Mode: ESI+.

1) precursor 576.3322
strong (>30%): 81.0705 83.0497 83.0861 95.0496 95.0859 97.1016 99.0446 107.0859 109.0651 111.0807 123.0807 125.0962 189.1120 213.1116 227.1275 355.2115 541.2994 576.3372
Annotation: Low-mass fragments fit 107.0859 C8H11+, 99.0446 C5H7O2+, 97.1016 C7H13+, 95.0859 C7H11+, 81.0705 C6H9+. Candidate ion formulas, none certain: C35H46NO6+ (95% of fragment height). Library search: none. Observed at 4.5 min.

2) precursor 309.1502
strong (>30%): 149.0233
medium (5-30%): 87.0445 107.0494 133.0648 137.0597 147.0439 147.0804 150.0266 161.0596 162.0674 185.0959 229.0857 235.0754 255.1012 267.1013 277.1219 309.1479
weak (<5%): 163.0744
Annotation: Reads as calcium adduct ion (CaC17H26ONa+). (p = 0.52). Observed at 4.5 min.

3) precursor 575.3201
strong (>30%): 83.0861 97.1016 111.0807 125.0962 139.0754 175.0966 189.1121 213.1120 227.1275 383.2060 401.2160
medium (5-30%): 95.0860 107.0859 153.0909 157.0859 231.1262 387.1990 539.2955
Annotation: Candidate ion formulas, none certain: C32H47O9+ (89% of fragment height). If right, neutral C32H46O9, [M+H]+. Assuming C32H47O9+: peaks explained: 227.1275 C12H19O4+, 213.1120 C11H17O4+, 83.0861 C6H11+. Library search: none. Observed at 4.6 min.

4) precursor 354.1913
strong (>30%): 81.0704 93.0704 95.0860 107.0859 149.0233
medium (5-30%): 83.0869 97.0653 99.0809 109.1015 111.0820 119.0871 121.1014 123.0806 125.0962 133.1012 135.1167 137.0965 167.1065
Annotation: Ion C18H28NO6+, likely [M+NH4]+ of C18H24O6; structure open. (p = 0.79). Observed at 4.6 min.

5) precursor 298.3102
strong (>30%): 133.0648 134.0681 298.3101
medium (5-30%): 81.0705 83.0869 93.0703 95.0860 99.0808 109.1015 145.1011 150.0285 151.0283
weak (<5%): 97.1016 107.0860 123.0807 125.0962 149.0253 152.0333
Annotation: Best ion formula, uncertain: C19H40NO+. This scan alone may not settle the call. Observed at 4.6 min.

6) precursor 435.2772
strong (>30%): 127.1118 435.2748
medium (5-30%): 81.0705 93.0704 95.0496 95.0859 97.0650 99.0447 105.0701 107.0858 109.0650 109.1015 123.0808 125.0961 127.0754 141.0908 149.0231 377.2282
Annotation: Candidate ion formulas, none certain: C22H43O6S+ (96% of fragment height). If right, neutral C22H42O6S, [M+H]+. Assuming C22H43O6S+: fragment formulas: 149.0231 C8H5O3+, 127.1118 C8H15O+, 109.1015 C8H13+, 95.0859 C7H11+. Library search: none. Observed at 4.6 min.

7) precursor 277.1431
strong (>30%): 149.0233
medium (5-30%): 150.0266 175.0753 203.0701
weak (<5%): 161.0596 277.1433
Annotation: Peaks explained: 203.0701 C12H11O3+, 175.0753 C11H11O2+, 149.0233 C8H5O3+. Ion C16H21O4+, likely [M+H]+ of C16H20O4; structure open. (p = 0.70). Observed at 4.6 min.

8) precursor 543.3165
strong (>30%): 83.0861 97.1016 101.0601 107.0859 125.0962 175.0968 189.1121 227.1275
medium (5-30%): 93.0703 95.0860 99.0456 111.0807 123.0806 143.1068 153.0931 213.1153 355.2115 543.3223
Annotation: Best ion formula, uncertain: C28H47O10+. (p = 0.88). Observed at 4.7 min.

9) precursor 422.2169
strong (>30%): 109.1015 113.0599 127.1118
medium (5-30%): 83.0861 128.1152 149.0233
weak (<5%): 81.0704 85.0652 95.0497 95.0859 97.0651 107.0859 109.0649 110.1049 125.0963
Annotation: Candidate ion formulas, none certain: C22H32NO7+ (88% of fragment height). Assuming C22H32NO7+: fragments: 149.0233 C8H5O3+, 127.1118 C8H15O+, 113.0599 C6H9O2+, 109.1015 C8H13+. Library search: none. Observed at 4.7 min.

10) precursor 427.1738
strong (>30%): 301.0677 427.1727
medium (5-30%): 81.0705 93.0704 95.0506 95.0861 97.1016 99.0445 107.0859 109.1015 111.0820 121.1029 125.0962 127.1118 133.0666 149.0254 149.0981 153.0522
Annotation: Low-mass fragments fit 109.1015 C8H13+, 107.0859 C8H11+, 99.0445 C5H7O2+, 95.0861 C7H11+, 93.0704 C7H9+. No confident formula. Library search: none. Observed at 4.7 min.

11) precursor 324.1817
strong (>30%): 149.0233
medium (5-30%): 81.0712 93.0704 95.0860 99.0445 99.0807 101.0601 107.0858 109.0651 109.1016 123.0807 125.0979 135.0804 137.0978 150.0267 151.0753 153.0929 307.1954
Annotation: Low-mass fragments fit 109.1016 C8H13+, 107.0858 C8H11+, 101.0601 C5H9O2+, 95.0860 C7H11+, 93.0704 C7H9+. Candidate ion formulas, none certain: C17H26NO5+ (67% of fragment height). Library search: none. Observed at 4.7 min.

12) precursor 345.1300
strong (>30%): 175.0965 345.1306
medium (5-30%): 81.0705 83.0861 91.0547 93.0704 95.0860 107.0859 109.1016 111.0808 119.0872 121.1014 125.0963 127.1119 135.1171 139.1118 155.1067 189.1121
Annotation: Best ion formula, uncertain: C17H22NaO6+. (p = 0.65). Observed at 4.7 min.

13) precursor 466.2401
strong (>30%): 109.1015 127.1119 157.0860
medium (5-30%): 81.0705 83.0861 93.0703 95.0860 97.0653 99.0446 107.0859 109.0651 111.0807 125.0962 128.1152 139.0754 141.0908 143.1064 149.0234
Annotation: Low-mass fragments fit 157.0860 C8H13O3+, 141.0908 C8H13O2+, 127.1119 C8H15O+, 111.0807 C7H11O+, 109.1015 C8H13+. No confident formula. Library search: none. Observed at 4.7 min.

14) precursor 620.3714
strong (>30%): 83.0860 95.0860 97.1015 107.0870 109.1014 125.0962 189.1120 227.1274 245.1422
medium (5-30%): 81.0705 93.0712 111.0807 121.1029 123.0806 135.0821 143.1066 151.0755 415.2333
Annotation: Low-mass fragments fit 109.1014 C8H13+, 97.1015 C7H13+, 95.0860 C7H11+, 83.0860 C6H11+, 81.0705 C6H9+. No confident formula. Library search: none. Observed at 4.7 min.

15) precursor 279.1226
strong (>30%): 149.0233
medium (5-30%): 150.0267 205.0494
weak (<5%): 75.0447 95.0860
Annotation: Assigned ions: 205.0494 C11H9O4+, 149.0233 C8H5O3+, 75.0447 C3H7O2+. Ion C15H19O5+, likely [M+H]+ of C15H18O5; structure open. Likely class: Benzene and substituted derivatives. (p = 0.84). Observed at 4.8 min.

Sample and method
Study organism: Bike
Instrument: Q Exactive
Preparation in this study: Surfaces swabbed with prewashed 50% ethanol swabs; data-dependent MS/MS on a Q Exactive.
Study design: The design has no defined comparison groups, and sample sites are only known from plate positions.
Setting: bike and helmet surfaces
Extract: 50% ethanol swab
Material: swab of bike, helmet or lock surface
Title: Wide MS Course Human Habitat Group 1
